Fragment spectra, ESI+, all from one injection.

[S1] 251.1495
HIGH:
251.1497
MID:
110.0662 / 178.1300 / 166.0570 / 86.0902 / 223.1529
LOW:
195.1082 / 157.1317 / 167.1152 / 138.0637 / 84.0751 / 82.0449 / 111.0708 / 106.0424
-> Ion formula probably C12H19N4O2+. Retention 35 s.

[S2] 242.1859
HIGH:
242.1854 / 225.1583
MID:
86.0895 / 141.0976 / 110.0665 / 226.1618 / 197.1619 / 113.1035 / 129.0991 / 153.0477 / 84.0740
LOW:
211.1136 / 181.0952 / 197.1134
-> Ion formula probably C12H24N3O2+. A better scan would help confirm this. Retention 36 s.

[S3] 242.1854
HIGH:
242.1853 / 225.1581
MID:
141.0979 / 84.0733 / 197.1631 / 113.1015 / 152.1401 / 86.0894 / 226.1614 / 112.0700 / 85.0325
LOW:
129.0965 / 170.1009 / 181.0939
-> Ion formula probably C12H24N3O2+. A better scan would help confirm this. Retention 34 s.

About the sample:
Source given for the study: Homo sapiens
Mass spectrometer: maXis
Medium: tryptic soy broth
Strain: Corynebacterium sp. HFH0082
Extract: SPE, 100% methanol elution
Method: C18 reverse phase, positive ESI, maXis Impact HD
Material: culture supernatant
Setting: aerobic
Study: HMP cultures full set
Accession: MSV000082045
